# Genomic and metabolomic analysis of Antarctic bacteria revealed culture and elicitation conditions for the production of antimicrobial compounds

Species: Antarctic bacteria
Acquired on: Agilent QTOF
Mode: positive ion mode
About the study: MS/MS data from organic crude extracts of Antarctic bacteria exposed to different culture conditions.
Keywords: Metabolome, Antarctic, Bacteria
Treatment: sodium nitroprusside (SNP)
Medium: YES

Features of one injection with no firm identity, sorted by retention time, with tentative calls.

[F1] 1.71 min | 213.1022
{"peak_list": [[213.102, 1.00, "C13H13N2O+ (precursor)"], [135.055, 0.12, "C7H7N2O+"], [112.074, 0.03], [136.057, 0.03], [63.024, 0.02, "C5H3+"], [195.088, 0.02], [170.093, 0.02], [152.060, 0.02], [115.055, 0.02, "C9H7+"], [169.067, 0.02], [184.072, 0.02], [198.086, 0.02], [173.041, 0.01], [55.036, 0.01], [197.079, 0.01], [185.070, 0.01, "C11H9N2O+"], [72.078, 0.01], [172.092, 0.01]]}
Result: Ion formula C13H13N2O+; adduct and structure open. A better scan would help confirm this.

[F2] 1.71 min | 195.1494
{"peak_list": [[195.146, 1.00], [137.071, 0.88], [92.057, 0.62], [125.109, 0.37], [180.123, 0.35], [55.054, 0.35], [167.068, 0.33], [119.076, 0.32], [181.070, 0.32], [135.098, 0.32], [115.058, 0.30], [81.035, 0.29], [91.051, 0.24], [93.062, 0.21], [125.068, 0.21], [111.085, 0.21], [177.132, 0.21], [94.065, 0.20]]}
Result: Ion formula C11H19N2O+; adduct and structure open. A better scan would help confirm this. Much of the strong signal is not assigned to this ion.

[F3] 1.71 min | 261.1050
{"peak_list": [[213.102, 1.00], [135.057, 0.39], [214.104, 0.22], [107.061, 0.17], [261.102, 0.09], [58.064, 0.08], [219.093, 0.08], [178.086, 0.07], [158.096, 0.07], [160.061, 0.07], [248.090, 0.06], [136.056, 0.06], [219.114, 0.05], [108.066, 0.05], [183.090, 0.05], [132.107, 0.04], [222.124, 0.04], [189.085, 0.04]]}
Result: Precursor loses CH4S to 213.102. Tentative formulas, best first: C14H17N2OS+ (score 0.51, explains 56%). If C14H17N2OS+: assigned ions: 219.093 C12H15N2S+, 213.102 C13H13N2O+, 183.090 C12H11N2+, 158.096 C11H12N+, 135.057 C4H11N2OS+, 107.061 C6H7N2+, 58.064 C3H8N+. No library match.

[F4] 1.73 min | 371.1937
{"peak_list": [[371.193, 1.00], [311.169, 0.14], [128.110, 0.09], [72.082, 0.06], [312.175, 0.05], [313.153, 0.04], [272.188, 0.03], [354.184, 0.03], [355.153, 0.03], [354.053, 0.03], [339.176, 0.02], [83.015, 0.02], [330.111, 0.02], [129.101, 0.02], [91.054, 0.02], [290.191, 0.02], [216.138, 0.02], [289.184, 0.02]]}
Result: By mass alone: 91.054 C7H7+, 72.082 C4H10N+. Formula: undetermined. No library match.

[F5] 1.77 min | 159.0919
{"peak_list": [[81.046, 1.00, "C4H5N2+"], [54.034, 0.57, "C3H4N+"], [91.053, 0.21, "C7H7+"], [103.057, 0.14], [82.049, 0.14], [65.040, 0.13, "C5H5+"], [53.022, 0.11], [76.036, 0.10], [90.046, 0.10], [52.021, 0.09], [116.052, 0.09], [51.024, 0.08, "C4H3+"], [77.037, 0.08, "C6H5+"], [130.069, 0.07], [89.039, 0.06, "C7H5+"], [104.049, 0.05, "C7H6N+"], [83.050, 0.05], [142.049, 0.04]]}
Result: [M+H]+ of C10H10N2; best candidate, uncertain: 5-benzyl-1H-imidazole, c1ccc(Cc2cnc[nH]2)cc1. Likely class: Benzene and substituted derivatives. A better scan would help confirm this.
Possible structures for C10H10N2 [M+H]+ (probability): 5-benzyl-1H-imidazole, c1ccc(Cc2cnc[nH]2)cc1 (0.59) | something else (0.41)

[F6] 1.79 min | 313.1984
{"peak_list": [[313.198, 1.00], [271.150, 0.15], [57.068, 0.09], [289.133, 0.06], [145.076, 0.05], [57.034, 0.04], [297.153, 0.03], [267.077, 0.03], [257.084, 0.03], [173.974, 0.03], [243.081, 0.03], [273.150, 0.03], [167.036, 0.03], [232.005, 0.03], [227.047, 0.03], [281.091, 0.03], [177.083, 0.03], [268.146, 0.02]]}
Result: Precursor loses C3H6 to 271.150. By mass alone: 57.034 C3H5O+. Formula: undetermined. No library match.

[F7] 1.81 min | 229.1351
{"peak_list": [[229.133, 1.00, "C14H17N2O+ (precursor)"], [214.111, 0.35], [159.091, 0.31, "C10H11N2+"], [81.044, 0.12, "C4H5N2+"], [91.052, 0.09, "C7H7+"], [136.067, 0.07], [215.114, 0.07], [151.088, 0.04], [213.110, 0.04], [160.094, 0.04], [92.060, 0.04], [83.053, 0.04], [95.064, 0.04], [70.067, 0.04], [110.059, 0.04, "C6H8NO+"], [201.136, 0.03, "C13H17N2+"], [137.072, 0.03], [121.081, 0.03]]}
Result: C14H17N2O+; most likely C14H16N2O as [M+H]+. No structure assigned. A better scan would help confirm this.
Possible structures for C14H16N2O [M+H]+ (probability): Aureusimine B, CC(C)c1ncc(Cc2ccccc2)[nH]c1=O (0.17) | something else (0.83)

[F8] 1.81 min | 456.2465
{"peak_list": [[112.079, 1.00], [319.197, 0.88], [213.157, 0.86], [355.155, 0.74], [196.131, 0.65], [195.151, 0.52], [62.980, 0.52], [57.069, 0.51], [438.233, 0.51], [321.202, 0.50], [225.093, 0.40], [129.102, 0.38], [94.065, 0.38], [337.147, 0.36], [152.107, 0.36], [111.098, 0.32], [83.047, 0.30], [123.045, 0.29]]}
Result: Precursor loses H2O to 438.233. By mass alone: 94.065 C6H8N+, 57.069 C4H9+. Formula: undetermined. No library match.
